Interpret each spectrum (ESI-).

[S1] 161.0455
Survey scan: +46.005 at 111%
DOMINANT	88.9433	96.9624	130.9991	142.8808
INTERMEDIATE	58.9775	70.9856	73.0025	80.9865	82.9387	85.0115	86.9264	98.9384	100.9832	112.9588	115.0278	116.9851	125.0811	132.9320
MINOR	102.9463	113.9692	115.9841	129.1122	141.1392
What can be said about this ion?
Best ion formula, uncertain: C6H9O5-. Much of the strong signal is not assigned to this ion. Observed at 21.7 min. Energy setting: 35.

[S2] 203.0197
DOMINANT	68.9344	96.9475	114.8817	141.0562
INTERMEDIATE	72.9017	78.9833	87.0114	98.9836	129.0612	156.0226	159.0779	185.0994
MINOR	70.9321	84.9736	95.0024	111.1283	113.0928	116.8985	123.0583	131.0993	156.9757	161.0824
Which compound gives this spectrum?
Unassigned. Observed at 21.5 min. Energy setting: 35.

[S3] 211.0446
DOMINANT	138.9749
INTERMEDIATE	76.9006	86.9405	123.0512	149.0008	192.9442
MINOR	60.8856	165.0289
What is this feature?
Likely inorganic or metal-containing ion. Observed at 22.3 min. Energy setting: 35.

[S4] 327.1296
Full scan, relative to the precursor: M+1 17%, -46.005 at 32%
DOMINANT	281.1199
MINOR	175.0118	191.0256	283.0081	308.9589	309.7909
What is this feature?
Tentative formulas, best first: C22H16FN2-, score 0.18. Observed at 21.8 min. Energy setting: 35.

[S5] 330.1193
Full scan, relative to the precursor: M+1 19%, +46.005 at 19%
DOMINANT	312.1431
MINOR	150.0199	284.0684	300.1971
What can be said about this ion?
Composition C14H20NO8-; not identified further. This scan alone may not settle the call. Much of the strong signal is not assigned to this ion. Observed at 21.9 min. Energy setting: 35.

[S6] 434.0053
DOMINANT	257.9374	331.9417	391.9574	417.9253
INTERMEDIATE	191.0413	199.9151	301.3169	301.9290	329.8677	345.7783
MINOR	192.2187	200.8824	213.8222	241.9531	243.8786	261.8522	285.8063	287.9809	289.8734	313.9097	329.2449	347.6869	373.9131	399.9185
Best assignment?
Likely inorganic or metal-containing ion. Observed at 21.2 min. Energy setting: 35.

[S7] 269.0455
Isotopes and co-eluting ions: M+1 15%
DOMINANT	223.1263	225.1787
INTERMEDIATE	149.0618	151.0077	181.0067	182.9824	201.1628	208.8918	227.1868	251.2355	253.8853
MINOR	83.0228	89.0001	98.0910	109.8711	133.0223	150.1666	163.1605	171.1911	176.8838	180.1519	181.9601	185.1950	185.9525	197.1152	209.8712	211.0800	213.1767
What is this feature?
Best ion formula, uncertain: C15H9O5-. Much of the strong signal is not assigned to this ion. Observed at 21.7 min. Energy setting: 35.

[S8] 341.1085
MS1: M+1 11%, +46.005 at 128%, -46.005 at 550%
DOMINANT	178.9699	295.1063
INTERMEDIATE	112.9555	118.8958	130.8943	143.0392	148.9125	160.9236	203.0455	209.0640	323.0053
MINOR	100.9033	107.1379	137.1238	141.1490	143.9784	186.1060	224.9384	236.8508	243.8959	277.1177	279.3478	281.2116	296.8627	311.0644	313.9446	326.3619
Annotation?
Best ion formula, uncertain: C12H21O11-. Much of the strong signal is not assigned to this ion. Observed at 21.4 min. Energy setting: 35.

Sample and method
Listed for the study as a whole: Petroselinum crispum, blank sample
Mass spectrometer: LTQ-FT (Thermo Fisher Scientific)
Run details: organism: Petroselinum crispum; cultivar: Paramount; tissue: shoot
Title: LC-MS analysis of parsley
